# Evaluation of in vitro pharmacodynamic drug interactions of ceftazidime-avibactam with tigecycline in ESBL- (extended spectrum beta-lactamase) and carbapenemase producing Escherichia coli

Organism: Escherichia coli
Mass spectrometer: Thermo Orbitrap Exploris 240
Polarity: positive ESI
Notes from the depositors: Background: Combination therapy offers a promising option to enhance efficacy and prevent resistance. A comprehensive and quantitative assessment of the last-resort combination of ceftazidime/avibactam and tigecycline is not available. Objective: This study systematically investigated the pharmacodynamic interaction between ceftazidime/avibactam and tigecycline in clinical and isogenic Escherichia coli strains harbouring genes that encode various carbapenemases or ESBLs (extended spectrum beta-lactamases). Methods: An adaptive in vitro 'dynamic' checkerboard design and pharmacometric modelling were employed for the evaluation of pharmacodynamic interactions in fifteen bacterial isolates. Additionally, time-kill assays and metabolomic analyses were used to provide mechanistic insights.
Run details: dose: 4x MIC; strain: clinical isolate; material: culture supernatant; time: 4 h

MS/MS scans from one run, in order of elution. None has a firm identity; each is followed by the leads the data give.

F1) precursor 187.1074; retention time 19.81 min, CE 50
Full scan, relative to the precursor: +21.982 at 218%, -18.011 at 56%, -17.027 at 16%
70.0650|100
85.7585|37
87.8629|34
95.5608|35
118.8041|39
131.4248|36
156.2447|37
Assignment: Composition C8H15N2O3+; not identified further. This scan alone may not settle the call. Much of the strong signal is not assigned to this ion.

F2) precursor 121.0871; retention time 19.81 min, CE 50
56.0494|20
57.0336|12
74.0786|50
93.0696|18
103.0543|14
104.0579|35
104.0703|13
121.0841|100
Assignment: Low-mass fragments fit 93.0696 C7H9+, 56.0494 C3H6N+. The spectrum may be mixed.

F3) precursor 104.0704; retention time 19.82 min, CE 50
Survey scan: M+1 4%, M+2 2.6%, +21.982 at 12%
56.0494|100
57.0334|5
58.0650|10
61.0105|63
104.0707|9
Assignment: Likely formula C4H9NO2 ([M+H]+, ion C4H10NO2+).
Structure candidates for C4H9NO2 [M+H]+, most likely first: (3-aminooxetan-3-yl)methanol, NC1(CO)COC1: 0.11 | other: 0.89

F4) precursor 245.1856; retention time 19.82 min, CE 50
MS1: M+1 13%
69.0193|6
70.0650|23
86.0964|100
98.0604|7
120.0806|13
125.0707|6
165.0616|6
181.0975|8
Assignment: Tentatively H-Leu-Ile-OH, CCC(C)C(NC(=O)C(N)CC(C)C)C(=O)O or a related isomer (C12H24N2O3, [M+H]+). Likely class: Carboxylic acids and derivatives.

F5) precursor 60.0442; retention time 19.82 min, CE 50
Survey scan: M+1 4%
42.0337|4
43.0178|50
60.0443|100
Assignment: Composition C2H6NO+; not identified further. Likely class: Carboximidic acids and derivatives. Possibly formed in the source.

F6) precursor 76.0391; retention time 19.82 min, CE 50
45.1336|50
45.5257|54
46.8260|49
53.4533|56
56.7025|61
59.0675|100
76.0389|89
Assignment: Composition C2H6NO2+; not identified further. This scan alone may not settle the call. Much of the strong signal is not assigned to this ion.

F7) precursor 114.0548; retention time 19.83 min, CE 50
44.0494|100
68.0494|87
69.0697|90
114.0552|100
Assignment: Likely formula C5H7NO2 ([M+H]+, ion C5H8NO2+). Likely class: Carboxylic acids and derivatives. The spectrum may be mixed.
Structure candidates for C5H7NO2 [M+H]+, most likely first: 1-Pyrroline-5-carboxylic acid, O=C(O)C1CCC=N1: 0.11 | Propargylglycine, C#CCC(N)C(=O)O: 0.06 | Acetic acid, 2-(prop-2-ynylamino)-, C#CCNCC(=O)O: 0.03 | other: 0.80

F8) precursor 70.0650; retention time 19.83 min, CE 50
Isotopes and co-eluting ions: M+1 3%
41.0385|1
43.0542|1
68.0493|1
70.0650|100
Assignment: Composition C4H8N+; not identified further.

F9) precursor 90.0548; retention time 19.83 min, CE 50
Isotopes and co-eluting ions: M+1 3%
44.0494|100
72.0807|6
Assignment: Likely formula C3H7NO2 ([M+H]+, ion C3H8NO2+).
Structure candidates for C3H7NO2 [M+H]+, most likely first: Alanine, CC(N)C(=O)O: 0.34 | other: 0.66

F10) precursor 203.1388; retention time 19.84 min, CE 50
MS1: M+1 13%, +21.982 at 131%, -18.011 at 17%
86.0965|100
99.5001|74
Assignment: Likely formula C9H18N2O3 ([M+H]+, ion C9H19N2O3+). Likely class: Carboxylic acids and derivatives. This scan alone may not settle the call.
Structure candidates for C9H18N2O3 [M+H]+, most likely first: Ala-Ile, CCC(C)C(NC(=O)C(C)N)C(=O)O: 0.22 | Ala-Leu, CC(C)CC(NC(=O)C(C)N)C(=O)O: 0.04 | other: 0.74

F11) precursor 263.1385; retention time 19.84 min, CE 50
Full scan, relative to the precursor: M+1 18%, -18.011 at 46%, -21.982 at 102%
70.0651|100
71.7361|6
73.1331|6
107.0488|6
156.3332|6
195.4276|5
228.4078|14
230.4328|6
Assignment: Ion formula probably C14H19N2O3+.

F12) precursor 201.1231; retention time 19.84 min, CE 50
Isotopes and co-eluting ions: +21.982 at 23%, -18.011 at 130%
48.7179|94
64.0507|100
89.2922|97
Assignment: Ion formula probably C9H17N2O3+. This scan alone may not settle the call. Much of the strong signal is not assigned to this ion.

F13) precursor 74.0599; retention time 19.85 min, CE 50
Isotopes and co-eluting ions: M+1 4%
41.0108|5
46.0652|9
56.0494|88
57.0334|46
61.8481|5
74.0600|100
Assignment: Likely formula C3H7NO ([M+H]+, ion C3H8NO+).
Structure candidates for C3H7NO [M+H]+, most likely first: Aminoacetone, CC(=O)CN: 0.39 | Propanamide, CCC(N)=O: 0.09 | 2-aminoprop-2-en-1-ol, C=C(N)CO: 0.03 | other: 0.49

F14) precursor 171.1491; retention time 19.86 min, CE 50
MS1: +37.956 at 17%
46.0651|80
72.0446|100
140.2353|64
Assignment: Likely formula C9H18N2O ([M+H]+, ion C9H19N2O+). This scan alone may not settle the call.
Structure candidates for C9H18N2O [M+H]+, most likely first: 3-Cyclohexyl-1,1-dimethylurea, CN(C)C(=O)NC1CCCCC1: 0.14 | other: 0.86

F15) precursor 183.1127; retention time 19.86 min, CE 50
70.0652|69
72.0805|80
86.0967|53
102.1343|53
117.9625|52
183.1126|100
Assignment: Likely formula C9H14N2O2 ([M+H]+, ion C9H15N2O2+). The spectrum may be mixed.

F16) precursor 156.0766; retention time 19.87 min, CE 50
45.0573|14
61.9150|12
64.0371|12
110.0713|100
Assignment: Likely formula C6H9N3O2 ([M+H]+, ion C6H10N3O2+).
Structure candidates for C6H9N3O2 [M+H]+, most likely first: histidine, NC(Cc1c[nH]cn1)C(=O)O: 0.37 | other: 0.63

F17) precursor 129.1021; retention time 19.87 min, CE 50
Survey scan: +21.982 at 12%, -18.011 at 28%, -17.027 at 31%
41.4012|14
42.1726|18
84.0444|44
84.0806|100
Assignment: Composition C6H13N2O+; not identified further. Possibly formed in the source.

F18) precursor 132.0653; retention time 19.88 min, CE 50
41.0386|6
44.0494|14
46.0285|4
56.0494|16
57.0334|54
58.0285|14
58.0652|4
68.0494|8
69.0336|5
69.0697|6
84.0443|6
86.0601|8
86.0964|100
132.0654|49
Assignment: Composition C5H10NO3+; not identified further. The spectrum may be mixed.

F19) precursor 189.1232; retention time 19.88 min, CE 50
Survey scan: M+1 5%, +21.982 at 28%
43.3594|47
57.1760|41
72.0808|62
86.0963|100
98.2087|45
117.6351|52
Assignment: Likely formula C8H16N2O3 ([M+H]+, ion C8H17N2O3+). Much of the strong signal is not assigned to this ion.

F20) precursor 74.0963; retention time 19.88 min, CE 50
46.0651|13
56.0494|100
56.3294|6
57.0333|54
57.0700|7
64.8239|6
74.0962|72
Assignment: Likely formula C4H11N ([M+H]+, ion C4H12N+). The spectrum may be mixed.

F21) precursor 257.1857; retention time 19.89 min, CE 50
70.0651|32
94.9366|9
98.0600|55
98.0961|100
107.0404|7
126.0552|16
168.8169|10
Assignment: Ion formula probably C13H25N2O3+. The spectrum may be mixed.

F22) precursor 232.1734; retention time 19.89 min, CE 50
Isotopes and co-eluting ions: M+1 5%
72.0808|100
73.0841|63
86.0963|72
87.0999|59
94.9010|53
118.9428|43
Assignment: Composition C11H23N2O3+; not identified further. What was isolated is the M+1 isotope of that ion.

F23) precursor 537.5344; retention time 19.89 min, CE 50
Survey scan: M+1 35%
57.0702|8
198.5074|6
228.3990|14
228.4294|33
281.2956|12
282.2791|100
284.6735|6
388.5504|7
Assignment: Tentatively N-[2-(hexadecanoylamino)ethyl]hexadecanamide, CCCCCCCCCCCCCCCC(=O)NCCNC(=O)CCCCCCCCCCCCCCC or a related isomer (C34H68N2O2, [M+H]+). Likely class: Fatty Acyls.
Structure candidates for C34H68N2O2 [M+H]+, most likely first: N-[2-(hexadecanoylamino)ethyl]hexadecanamide, CCCCCCCCCCCCCCCC(=O)NCCNC(=O)CCCCCCCCCCCCCCC: 0.38 | 2-hexyl-N-[2-(2-hexyldecanoylamino)ethyl]decanamide, CCCCCCCCC(CCCCCC)C(=O)NCCNC(=O)C(CCCCCC)CCCCCCCC: 0.03 | other: 0.59

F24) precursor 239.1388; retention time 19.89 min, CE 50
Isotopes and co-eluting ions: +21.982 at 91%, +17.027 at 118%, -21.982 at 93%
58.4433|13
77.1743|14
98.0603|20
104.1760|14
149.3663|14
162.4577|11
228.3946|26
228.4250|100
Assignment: Composition C12H19N2O3+; not identified further. This scan alone may not settle the call. Much of the strong signal is not assigned to this ion.

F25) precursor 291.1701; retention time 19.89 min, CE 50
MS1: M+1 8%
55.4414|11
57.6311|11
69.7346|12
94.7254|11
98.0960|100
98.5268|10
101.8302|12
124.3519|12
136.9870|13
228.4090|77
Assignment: Composition C16H23N2O3+; not identified further. This scan alone may not settle the call. Much of the strong signal is not assigned to this ion.

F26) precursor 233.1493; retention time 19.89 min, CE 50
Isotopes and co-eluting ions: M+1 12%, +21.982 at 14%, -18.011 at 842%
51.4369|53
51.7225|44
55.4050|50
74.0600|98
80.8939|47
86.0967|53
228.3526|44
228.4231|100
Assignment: Composition C10H21N2O4+; not identified further. Much of the strong signal is not assigned to this ion.

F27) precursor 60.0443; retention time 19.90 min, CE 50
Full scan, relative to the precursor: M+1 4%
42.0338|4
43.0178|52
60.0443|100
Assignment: Composition C2H6NO+; not identified further. Possibly formed in the source.

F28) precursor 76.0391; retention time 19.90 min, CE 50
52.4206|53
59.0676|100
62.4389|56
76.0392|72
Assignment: Composition C2H6NO2+; not identified further. This scan alone may not settle the call. Much of the strong signal is not assigned to this ion.

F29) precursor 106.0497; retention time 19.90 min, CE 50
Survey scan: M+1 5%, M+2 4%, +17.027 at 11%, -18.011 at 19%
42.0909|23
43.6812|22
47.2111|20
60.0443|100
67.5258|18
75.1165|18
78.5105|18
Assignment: Composition C3H8NO3+; not identified further. This scan alone may not settle the call. Much of the strong signal is not assigned to this ion.
